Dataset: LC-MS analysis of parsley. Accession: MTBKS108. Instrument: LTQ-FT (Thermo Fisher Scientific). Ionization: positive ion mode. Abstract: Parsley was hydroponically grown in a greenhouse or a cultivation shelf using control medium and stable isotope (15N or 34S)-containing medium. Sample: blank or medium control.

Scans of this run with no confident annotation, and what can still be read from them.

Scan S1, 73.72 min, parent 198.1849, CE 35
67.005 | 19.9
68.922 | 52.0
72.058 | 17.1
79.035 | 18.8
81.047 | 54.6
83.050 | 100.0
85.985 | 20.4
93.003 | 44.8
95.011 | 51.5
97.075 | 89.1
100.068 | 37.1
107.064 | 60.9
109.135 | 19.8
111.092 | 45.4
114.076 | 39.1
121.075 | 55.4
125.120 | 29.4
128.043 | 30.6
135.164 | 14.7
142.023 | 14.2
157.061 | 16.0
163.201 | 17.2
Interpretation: Best ion formula, uncertain: C12H24NO+. Some main peaks are unassigned, so the spectrum may be mixed.

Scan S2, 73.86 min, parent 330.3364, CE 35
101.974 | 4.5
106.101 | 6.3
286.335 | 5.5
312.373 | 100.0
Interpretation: Best ion formula, uncertain: C20H44NO2+. A better scan would help confirm this. Some main peaks are unassigned, so the spectrum may be mixed.

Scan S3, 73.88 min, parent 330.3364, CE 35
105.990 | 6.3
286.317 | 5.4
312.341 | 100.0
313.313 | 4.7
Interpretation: Best ion formula, uncertain: C20H44NO2+. Some main peaks are unassigned, so the spectrum may be mixed.

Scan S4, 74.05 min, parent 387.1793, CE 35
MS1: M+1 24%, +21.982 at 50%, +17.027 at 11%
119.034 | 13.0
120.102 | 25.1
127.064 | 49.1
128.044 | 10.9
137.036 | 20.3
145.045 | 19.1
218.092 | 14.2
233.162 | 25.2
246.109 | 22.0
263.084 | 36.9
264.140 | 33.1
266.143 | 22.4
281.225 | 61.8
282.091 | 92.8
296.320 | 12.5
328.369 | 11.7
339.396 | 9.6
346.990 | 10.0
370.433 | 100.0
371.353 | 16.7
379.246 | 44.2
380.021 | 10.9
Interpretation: By mass alone: 120.102 C5H14NO2+, 119.034 C4H7O4+.

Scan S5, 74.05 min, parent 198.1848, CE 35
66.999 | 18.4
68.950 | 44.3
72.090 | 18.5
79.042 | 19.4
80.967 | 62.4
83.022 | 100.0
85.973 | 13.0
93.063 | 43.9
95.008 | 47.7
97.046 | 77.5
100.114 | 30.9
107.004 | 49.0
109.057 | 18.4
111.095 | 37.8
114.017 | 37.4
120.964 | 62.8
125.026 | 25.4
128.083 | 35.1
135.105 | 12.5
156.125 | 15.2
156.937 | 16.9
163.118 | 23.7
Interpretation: No annotation.

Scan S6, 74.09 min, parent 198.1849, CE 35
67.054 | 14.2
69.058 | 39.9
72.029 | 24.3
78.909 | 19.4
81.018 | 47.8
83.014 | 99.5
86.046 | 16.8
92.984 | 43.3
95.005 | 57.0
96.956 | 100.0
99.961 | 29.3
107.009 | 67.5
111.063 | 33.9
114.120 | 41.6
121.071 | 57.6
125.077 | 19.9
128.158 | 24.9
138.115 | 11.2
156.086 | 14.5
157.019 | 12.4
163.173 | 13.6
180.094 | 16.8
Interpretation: Best ion formula, uncertain: C12H24NO+. Some main peaks are unassigned, so the spectrum may be mixed. The spectrum may be mixed.

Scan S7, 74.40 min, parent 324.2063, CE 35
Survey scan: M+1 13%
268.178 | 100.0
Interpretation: Best ion formula, uncertain: C20H26N3O+. A better scan would help confirm this. Some main peaks are unassigned, so the spectrum may be mixed.

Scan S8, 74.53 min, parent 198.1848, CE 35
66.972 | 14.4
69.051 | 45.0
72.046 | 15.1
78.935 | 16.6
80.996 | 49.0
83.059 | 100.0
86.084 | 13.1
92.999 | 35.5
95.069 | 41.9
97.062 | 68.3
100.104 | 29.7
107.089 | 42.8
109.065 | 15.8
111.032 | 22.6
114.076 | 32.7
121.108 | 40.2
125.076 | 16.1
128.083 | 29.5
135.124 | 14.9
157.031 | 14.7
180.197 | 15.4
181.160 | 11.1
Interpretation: Best ion formula, uncertain: C12H24NO+. Some main peaks are unassigned, so the spectrum may be mixed. The spectrum may be mixed.

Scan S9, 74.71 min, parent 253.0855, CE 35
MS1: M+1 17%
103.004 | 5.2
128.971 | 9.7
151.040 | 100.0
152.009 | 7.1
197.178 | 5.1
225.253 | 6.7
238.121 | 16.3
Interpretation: Best ion formula, uncertain: C16H13O3+.
Peak formulas, by exact mass: 151.040 C8H7O3+ (C8H6 lost)

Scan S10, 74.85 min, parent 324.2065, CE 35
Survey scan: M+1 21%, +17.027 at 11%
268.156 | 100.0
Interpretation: Best ion formula, uncertain: C20H26N3O+.
Peak formulas, by exact mass: 268.156 C17H20N2O+•

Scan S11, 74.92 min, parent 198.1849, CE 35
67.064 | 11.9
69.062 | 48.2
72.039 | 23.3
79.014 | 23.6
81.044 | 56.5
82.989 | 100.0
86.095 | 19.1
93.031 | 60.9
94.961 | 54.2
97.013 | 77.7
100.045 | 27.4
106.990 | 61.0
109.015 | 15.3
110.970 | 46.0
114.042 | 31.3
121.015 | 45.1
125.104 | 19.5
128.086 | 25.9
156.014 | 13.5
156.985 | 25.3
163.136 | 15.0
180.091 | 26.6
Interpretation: Unknown.

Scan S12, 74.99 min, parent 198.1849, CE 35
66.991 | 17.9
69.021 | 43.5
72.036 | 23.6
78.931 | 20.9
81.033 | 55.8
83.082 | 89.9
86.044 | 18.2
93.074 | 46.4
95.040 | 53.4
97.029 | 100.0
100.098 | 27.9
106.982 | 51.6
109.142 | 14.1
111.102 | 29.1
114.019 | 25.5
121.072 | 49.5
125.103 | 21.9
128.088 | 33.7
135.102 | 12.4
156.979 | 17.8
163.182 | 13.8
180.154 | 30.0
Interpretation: Not annotated. The spectrum may be mixed.

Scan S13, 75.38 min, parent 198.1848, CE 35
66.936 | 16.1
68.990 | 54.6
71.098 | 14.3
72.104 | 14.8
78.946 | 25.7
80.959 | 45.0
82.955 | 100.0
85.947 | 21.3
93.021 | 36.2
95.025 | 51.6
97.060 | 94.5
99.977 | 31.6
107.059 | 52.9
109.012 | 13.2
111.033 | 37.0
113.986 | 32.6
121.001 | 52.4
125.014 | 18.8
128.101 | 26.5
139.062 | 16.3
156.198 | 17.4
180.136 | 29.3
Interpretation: Best ion formula, uncertain: C12H24NO+. Some main peaks are unassigned, so the spectrum may be mixed.

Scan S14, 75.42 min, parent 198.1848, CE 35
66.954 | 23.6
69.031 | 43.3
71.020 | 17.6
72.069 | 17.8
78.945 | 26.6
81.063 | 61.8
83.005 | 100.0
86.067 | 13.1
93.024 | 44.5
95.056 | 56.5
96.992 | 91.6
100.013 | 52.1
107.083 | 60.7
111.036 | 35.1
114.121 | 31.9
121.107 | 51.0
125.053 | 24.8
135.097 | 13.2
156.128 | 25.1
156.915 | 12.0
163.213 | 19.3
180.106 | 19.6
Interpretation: Best ion formula, uncertain: C12H24NO+. Some main peaks are unassigned, so the spectrum may be mixed.

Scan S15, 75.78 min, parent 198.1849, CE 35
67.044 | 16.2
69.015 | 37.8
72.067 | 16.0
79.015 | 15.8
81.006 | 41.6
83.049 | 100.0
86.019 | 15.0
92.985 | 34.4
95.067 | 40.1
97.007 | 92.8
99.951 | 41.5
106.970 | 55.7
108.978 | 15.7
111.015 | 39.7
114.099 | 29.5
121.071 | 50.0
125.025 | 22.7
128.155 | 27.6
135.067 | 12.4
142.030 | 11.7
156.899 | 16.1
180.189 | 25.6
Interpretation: Best ion formula, uncertain: C12H24NO+. Some main peaks are unassigned, so the spectrum may be mixed.

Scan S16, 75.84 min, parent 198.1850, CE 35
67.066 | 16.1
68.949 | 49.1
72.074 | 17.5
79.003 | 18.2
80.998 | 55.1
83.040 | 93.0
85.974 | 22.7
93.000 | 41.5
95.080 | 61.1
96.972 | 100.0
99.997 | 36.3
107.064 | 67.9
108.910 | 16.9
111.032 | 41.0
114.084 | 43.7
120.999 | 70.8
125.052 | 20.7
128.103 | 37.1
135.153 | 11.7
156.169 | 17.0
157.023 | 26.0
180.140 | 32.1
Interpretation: Best ion formula, uncertain: C12H24NO+. Some main peaks are unassigned, so the spectrum may be mixed.

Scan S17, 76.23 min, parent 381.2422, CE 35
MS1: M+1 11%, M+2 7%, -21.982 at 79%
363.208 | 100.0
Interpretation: Unassigned.

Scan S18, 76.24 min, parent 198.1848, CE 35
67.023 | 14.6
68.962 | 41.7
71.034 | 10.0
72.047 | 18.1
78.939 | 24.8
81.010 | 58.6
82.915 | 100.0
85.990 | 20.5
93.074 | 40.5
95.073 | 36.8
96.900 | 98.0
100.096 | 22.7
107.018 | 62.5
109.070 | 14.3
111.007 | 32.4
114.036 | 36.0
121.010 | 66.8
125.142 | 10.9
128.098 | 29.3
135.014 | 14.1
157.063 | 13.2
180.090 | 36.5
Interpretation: Best ion formula, uncertain: C12H24NO+. Some main peaks are unassigned, so the spectrum may be mixed.

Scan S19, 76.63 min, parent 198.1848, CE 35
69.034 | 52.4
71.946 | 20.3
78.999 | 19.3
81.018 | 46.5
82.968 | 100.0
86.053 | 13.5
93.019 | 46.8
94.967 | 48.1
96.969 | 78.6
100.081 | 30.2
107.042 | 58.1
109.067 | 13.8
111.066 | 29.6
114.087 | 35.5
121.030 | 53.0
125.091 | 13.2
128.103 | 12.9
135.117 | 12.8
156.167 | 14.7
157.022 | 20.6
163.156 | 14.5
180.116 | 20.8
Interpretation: By mass alone: 69.034 C4H5O+.

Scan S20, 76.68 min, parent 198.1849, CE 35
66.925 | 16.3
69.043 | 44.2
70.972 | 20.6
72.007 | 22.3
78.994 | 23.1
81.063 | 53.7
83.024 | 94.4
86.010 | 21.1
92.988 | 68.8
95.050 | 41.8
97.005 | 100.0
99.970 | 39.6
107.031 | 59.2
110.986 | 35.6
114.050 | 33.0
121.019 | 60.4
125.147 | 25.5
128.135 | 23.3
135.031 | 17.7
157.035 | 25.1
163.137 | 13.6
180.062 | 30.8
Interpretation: Best ion formula, uncertain: C12H24NO+. Some main peaks are unassigned, so the spectrum may be mixed. The spectrum may be mixed.

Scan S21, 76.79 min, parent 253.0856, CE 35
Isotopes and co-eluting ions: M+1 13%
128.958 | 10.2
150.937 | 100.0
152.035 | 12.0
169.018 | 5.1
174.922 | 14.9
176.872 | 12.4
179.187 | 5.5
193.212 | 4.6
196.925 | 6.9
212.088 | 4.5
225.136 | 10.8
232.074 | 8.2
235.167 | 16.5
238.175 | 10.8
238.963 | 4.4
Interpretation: Best ion formula, uncertain: C16H13O3+. A better scan would help confirm this. Some main peaks are unassigned, so the spectrum may be mixed.

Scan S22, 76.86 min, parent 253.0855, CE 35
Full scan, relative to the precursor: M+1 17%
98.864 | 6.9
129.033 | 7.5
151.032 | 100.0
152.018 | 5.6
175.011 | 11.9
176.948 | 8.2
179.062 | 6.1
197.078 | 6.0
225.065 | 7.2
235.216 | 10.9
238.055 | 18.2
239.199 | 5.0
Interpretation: Best ion formula, uncertain: C16H13O3+. A better scan would help confirm this. Some main peaks are unassigned, so the spectrum may be mixed.
